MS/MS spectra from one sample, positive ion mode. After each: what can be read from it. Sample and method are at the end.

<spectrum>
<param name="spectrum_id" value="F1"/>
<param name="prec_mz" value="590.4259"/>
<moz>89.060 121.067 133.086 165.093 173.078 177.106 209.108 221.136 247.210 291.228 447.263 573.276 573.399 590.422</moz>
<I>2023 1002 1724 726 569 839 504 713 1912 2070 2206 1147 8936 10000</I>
<ann>"" "" "" "C10H13O2+" "" "" "" "" "" "" "C22H39O9+" "" "C31H57O9+" "C31H60NO9+ (precursor)"</ann>
</spectrum>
Likely formula C31H56O9 ([M+NH4]+, ion C31H60NO9+). A better scan would help confirm this. Retention time: 7.6 min.
Chance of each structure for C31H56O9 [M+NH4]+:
  CCCCCCC(C)(C)c1ccc(OCCOCCOCCOCCOCCOCCOCCOCCO)cc1: 0.13
  CCCCCCCCCc1ccc(OCCOCCOCCOCCOCCOCCOCCOCCO)cc1: 0.13
  not listed: 0.74

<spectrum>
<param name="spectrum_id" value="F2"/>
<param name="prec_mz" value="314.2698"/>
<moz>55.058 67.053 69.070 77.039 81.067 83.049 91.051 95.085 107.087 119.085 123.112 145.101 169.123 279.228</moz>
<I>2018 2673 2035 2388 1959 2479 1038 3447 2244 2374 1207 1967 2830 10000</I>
<ann>"" "" "C5H9+" "C6H5+" "" "C5H7O+" "" "C7H11+" "C8H11+" "C9H11+" "" "C11H13+" "C10H17O2+" ""</ann>
</spectrum>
The ion is C18H36NO3+. Retention time: 7.6 min.

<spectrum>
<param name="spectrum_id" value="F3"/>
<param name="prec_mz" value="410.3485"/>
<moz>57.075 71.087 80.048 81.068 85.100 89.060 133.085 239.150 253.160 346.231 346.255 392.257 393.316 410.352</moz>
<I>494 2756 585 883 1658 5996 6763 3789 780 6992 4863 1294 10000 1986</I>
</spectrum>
Likely formula C21H44O6 ([M+NH4]+, ion C21H48NO6+). Retention time: 7.6 min.

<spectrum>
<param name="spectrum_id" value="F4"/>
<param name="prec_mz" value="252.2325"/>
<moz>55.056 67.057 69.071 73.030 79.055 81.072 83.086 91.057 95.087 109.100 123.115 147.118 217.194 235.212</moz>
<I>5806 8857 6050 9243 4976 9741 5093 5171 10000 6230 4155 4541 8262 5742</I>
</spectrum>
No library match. No formula scored well. Neutral losses: H2O + NH3 to 217.194. Small ions: 95.087 C7H11+, 83.086 C6H11+, 81.072 C6H9+, 79.055 C6H7+, 69.071 C5H9+, 55.056 C4H7+. Retention time: 7.6 min.

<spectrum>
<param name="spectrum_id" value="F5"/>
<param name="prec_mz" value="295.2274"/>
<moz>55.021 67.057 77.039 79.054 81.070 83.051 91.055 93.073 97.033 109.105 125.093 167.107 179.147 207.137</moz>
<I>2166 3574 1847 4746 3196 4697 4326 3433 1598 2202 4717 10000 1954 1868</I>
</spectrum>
The ion is C18H31O3+. A better scan would help confirm this. Some main peaks are unassigned, so the spectrum may be mixed. Retention time: 7.6 min.

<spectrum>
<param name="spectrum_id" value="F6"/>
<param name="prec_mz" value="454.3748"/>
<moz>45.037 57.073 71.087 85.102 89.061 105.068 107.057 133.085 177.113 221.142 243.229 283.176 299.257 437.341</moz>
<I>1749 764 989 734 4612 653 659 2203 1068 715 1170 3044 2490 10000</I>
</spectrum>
The ion is C23H52NO7+. A better scan would help confirm this. Some main peaks are unassigned, so the spectrum may be mixed. Retention time: 7.7 min.

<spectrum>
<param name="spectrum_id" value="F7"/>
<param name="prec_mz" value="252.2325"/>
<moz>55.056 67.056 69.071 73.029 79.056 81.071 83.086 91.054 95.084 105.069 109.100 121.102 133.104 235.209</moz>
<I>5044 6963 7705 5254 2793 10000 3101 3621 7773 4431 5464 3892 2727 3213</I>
<ann>"" "C5H7+" "C5H9+" "" "" "C6H9+" "C6H11+" "C7H7+" "C7H11+" "C8H9+" "C8H13+" "C9H13+" "" ""</ann>
</spectrum>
A weak lead: FA 16:2 amide, C16H29NO, [M+H]+. Retention time: 7.7 min.

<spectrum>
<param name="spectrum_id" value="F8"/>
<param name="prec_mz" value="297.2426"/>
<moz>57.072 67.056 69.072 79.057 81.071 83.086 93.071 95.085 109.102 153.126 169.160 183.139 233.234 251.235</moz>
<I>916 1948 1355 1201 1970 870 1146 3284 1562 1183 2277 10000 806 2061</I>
<ann>"" "" "" "" "C6H9+" "C6H11+" "C7H9+" "C7H11+" "C8H13+" "C10H17O+" "C11H21O+" "C11H19O2+" "" "C17H31O+"</ann>
</spectrum>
The ion is C18H33O3+. A better scan would help confirm this. Retention time: 7.7 min.

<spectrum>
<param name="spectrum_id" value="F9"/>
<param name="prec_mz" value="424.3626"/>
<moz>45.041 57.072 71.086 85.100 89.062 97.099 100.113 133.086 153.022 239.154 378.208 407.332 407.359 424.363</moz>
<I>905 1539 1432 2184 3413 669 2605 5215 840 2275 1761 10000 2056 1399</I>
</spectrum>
The ion is C22H50NO6+. A better scan would help confirm this. Retention time: 7.7 min.

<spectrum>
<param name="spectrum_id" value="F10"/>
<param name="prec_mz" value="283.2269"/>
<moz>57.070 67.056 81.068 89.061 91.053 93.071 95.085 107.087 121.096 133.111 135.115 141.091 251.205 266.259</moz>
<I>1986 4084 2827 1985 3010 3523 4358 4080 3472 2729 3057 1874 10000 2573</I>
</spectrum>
Tentative composition C17H31O3+. Retention time: 7.7 min.

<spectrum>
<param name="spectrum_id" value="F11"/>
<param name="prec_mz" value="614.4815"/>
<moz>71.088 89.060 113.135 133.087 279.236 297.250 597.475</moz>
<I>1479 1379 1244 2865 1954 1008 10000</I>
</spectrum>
The ion is C31H68NO10+. A better scan would help confirm this. Retention time: 7.7 min.

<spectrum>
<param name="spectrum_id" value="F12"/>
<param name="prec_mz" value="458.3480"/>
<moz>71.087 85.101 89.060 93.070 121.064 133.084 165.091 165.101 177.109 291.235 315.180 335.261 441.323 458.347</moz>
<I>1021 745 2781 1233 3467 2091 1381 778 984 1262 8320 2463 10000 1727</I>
<ann>"C5H11+" "C6H13+" "" "C7H9+" "C8H9O+" "" "C10H13O2+" "" "" "" "C16H27O6+" "" "C25H45O6+" "C25H48NO6+ (precursor)"</ann>
</spectrum>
[M+NH4]+ of C25H44O6; a weak lead is CCCCCCC(C)(C)c1ccc(OCCOCCOCCOCCOCCO)cc1 or something close to it. Class: Benzene and substituted derivatives. Retention time: 7.8 min.
Chance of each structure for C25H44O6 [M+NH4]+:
  CCCCCCC(C)(C)c1ccc(OCCOCCOCCOCCOCCO)cc1: 0.39
  CCCCCCCCCc1ccc(OCCOCCOCCOCCOCCO)cc1: 0.12
  CCC(C)CCC(CC)c1ccc(OCCOCCOCCOCCOCCO)cc1: 0.03
  not listed: 0.46

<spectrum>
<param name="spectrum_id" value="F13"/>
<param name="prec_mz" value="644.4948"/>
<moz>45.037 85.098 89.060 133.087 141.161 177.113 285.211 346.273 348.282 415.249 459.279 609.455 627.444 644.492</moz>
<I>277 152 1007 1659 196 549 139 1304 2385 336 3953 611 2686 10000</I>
<ann>"" "" "C4H9O2+" "C6H13O3+" "" "C8H17O4+" "" "" "" "" "C20H43O11+" "C32H65O10+" "" "C32H70NO11+ (precursor)"</ann>
</spectrum>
Likely formula C32H66O11 ([M+NH4]+, ion C32H70NO11+). Retention time: 7.8 min.
Chance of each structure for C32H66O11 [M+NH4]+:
  CCCCCCCCCCCCOCCOCCOCCOCCOCCOCCOCCOCCOCCOCCO: 0.46
  CC(C)CC(C)CC(CC(C)C)OCCOCCOCCOCCOCCOCCOCCOCCOCCOCCO: 0.05
  CCCCCCOCCOCCOCCOCCOCCOCCOCCOCCOCCOCCOCCCCCC: 0.04
  not listed: 0.45

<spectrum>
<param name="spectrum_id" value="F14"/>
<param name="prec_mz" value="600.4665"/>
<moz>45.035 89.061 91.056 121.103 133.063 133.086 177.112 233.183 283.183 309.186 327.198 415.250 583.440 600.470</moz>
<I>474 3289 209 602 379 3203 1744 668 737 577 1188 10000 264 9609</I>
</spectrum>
[M+NH4]+ of C30H62O10; a weak lead is Polidocanol, CCCCCCCCCCCCOCCOCCOCCOCCOCCOCCOCCOCCOCCO or something close to it. Retention time: 7.8 min.

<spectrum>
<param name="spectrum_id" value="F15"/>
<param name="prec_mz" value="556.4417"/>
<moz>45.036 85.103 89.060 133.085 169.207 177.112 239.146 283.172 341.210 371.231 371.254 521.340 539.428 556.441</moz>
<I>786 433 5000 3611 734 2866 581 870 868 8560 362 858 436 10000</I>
<ann>"" "" "C4H9O2+" "C6H13O3+" "" "C8H17O4+" "" "" "" "C16H35O9+" "" "" "" "C28H62NO9+ (precursor)"</ann>
</spectrum>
Likely Octaethylene glycol monododecyl ether, CCCCCCCCCCCCOCCOCCOCCOCCOCCOCCOCCOCCO or a close isomer (C28H58O9, [M+NH4]+). Class: Organooxygen compounds. Retention time: 7.8 min.
Chance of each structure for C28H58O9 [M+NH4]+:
  Octaethylene glycol monododecyl ether, CCCCCCCCCCCCOCCOCCOCCOCCOCCOCCOCCOCCO: 0.72
  not listed: 0.28

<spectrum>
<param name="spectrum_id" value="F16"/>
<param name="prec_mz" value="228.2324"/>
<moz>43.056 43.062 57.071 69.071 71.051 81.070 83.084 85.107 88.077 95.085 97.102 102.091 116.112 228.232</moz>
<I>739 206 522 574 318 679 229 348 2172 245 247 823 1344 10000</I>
<ann>"" "" "C4H9+" "C5H9+" "C4H7O+" "C6H9+" "C6H11+" "" "C4H10NO+" "C7H11+" "C7H13+" "C5H12NO+" "" "C14H30NO+ (precursor)"</ann>
</spectrum>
Likely Tetradecanamide, CCCCCCCCCCCCCC(N)=O or a close isomer (C14H29NO, [M+H]+). Class: Fatty Acyls. Retention time: 7.9 min.
Chance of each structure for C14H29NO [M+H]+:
  Tetradecanamide, CCCCCCCCCCCCCC(N)=O: 0.88
  not listed: 0.12

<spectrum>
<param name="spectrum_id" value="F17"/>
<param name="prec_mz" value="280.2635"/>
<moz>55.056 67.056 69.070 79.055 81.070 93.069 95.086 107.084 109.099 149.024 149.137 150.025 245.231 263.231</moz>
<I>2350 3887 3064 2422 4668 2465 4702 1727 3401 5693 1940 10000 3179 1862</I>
<ann>"C4H7+" "C5H7+" "C5H9+" "C6H7+" "C6H9+" "C7H9+" "C7H11+" "" "" "" "" "" "" ""</ann>
</spectrum>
The ion is C18H34NO+. Retention time: 7.9 min.

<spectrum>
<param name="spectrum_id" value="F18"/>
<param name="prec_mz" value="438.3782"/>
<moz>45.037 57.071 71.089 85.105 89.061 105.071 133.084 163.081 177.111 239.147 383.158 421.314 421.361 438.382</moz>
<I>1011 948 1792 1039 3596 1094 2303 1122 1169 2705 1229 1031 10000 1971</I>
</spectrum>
Tentative composition C23H52NO6+. Another ion of the same compound would help confirm this. Some main peaks are unassigned, so the spectrum may be mixed. Retention time: 7.9 min.

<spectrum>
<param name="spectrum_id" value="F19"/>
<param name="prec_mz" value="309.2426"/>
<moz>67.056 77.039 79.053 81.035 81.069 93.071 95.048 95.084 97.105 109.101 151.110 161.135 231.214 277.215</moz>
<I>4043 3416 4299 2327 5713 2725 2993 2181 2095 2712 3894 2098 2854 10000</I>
<ann>"C5H7+" "C6H5+" "C6H7+" "C5H5O+" "C6H9+" "C7H9+" "C6H7O+" "C7H11+" "" "C8H13+" "C10H15O+" "" "" "C18H29O2+"</ann>
</spectrum>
Probably FA 18:3;O methyl ester, C19H32O3, as [M+H]+. Retention time: 7.9 min.

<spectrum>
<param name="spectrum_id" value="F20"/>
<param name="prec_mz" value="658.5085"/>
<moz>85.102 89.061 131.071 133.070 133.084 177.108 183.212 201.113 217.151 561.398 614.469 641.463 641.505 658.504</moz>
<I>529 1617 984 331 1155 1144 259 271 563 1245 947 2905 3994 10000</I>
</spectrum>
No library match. No formula scored well. Small ions: 89.061 C4H9O2+, 85.102 C6H13+. Often a marker: 89.061 (polyethylene glycol unit); isomers are possible. Retention time: 7.9 min.

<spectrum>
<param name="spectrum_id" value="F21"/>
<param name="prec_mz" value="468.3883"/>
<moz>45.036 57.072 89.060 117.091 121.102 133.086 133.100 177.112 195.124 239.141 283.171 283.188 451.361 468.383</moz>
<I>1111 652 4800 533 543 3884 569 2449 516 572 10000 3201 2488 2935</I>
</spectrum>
Likely formula C24H50O7 ([M+NH4]+, ion C24H54NO7+). Retention time: 7.9 min.

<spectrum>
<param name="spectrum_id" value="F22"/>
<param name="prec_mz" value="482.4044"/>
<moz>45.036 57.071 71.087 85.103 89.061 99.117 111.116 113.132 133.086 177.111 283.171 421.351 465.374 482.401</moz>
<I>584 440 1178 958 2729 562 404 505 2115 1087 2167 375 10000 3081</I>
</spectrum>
Likely formula C25H52O7 ([M+NH4]+, ion C25H56NO7+). Retention time: 7.9 min.

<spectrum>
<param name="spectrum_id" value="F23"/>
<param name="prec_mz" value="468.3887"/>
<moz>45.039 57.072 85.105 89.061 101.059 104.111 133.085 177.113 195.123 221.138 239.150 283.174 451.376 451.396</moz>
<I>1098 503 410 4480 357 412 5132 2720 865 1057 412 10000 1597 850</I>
<ann>"" "" "" "" "" "" "" "" "C8H19O5+" "" "C10H23O6+" "C12H27O7+" "" ""</ann>
</spectrum>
Likely formula C24H50O7 ([M+NH4]+, ion C24H54NO7+). Class: Organooxygen compounds. Retention time: 7.9 min.
Chance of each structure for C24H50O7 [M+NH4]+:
  Hexaethylene glycol monododecyl ether, CCCCCCCCCCCCOCCOCCOCCOCCOCCOCCO: 0.38
  CCCCCCCCCCC(C)OCCOCCOCCOCCOCCOCCO (in silico): 0.05
  not listed: 0.57

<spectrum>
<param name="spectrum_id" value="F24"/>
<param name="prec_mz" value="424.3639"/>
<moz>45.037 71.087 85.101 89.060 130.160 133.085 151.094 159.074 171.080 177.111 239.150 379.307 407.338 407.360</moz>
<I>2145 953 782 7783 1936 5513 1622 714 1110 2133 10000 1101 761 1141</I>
<ann>"" "C5H11+" "C6H13+" "" "" "" "" "" "" "" "C10H23O6+" "C20H43O6+" "C22H47O6+" ""</ann>
</spectrum>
[M+NH4]+ of C22H46O6; a weak lead is Laureth-5, CCCCCCCCCCCCOCCOCCOCCOCCOCCO or something close to it. Class: Organooxygen compounds. Retention time: 7.9 min.
Chance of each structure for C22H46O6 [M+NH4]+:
  Laureth-5, CCCCCCCCCCCCOCCOCCOCCOCCOCCO: 0.66
  CCCCCCCCCCC(C)OCCOCCOCCOCCOCCO: 0.06
  not listed: 0.28

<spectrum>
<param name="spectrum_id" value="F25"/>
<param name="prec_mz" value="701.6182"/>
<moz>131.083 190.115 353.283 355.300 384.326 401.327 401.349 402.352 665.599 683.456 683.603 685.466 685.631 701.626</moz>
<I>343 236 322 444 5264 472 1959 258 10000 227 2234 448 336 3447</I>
<ann>"" "" "" "" "C26H42NO+" "" "" "" "C44H77N2O2+" "" "C44H79N2O3+" "" "" "C44H81N2O4+ (precursor)"</ann>
</spectrum>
[M+H]+ of C44H80N2O4; a weak lead is CCCCCCC(O)CCCCCCCCCCC(=O)NCc1cccc(CNC(=O)CCCCCCCCCCC(O)CCCCCC)c1 or something close to it. Class: Fatty Acyls. Retention time: 7.9 min.
Chance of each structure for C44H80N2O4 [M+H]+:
  CCCCCCC(O)CCCCCCCCCCC(=O)NCc1cccc(CNC(=O)CCCCCCCCCCC(O)CCCCCC)c1: 0.54
  CCCCCCC(O)CCCCCCCCCCC(=O)NCc1ccc(CNC(=O)CCCCCCCCCCC(O)CCCCCC)cc1: 0.05
  not listed: 0.41

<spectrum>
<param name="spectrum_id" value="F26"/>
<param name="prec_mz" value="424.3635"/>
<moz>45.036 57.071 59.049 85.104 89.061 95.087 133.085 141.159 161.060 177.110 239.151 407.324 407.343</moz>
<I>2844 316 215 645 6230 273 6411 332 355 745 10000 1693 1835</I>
<ann>"" "" "" "" "" "" "" "" "" "" "C10H23O6+" "" ""</ann>
</spectrum>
Likely Laureth-5, CCCCCCCCCCCCOCCOCCOCCOCCOCCO or a close isomer (C22H46O6, [M+NH4]+). Class: Organooxygen compounds. Retention time: 8.0 min.
Chance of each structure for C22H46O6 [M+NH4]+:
  Laureth-5, CCCCCCCCCCCCOCCOCCOCCOCCOCCO: 0.47
  CCCCCCCCCCC(C)OCCOCCOCCOCCOCCO: 0.17
  CCCCCCCCCC(CC)OCCOCCOCCOCCOCCO: 0.09
  CCCCCCCC(CCCC)OCCOCCOCCOCCOCCO: 0.04
  not listed: 0.23

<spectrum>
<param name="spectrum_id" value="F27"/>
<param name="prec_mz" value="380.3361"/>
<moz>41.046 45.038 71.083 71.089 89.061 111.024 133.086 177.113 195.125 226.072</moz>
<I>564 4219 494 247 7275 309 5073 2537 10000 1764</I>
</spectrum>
The ion is C20H46NO5+. Retention time: 8.0 min.

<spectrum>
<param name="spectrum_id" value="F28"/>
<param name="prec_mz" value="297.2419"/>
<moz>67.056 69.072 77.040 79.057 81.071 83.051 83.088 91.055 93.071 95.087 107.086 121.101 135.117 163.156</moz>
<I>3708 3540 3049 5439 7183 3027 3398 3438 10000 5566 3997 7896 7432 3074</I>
<ann>"" "C5H9+" "C6H5+" "" "C6H9+" "" "" "C7H7+" "C7H9+" "" "C8H11+" "C9H13+" "C10H15+" ""</ann>
</spectrum>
Likely formula C18H32O3 ([M+H]+, ion C18H33O3+). Retention time: 8.0 min.

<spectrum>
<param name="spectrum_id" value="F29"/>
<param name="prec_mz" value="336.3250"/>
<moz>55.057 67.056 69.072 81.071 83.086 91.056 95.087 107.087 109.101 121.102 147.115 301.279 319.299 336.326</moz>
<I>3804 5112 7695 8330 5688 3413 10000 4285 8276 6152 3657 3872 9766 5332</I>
<ann>"" "" "" "C6H9+" "C6H11+" "" "C7H11+" "C8H11+" "C8H13+" "C9H13+" "" "" "C22H39O+" "C22H42NO+ (precursor)"</ann>
</spectrum>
A weak lead: FA 22:2 amide, C22H41NO, [M+H]+. Retention time: 8.0 min.

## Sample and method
Source given for the study: unidentified soil organisms
MS platform: TripleTOF 5600
Material: soil
Method: positive mode, TripleTOF 5600
Project: Nitrogen deposition soil samples
Tags: untargeted soil metabolomics
MassIVE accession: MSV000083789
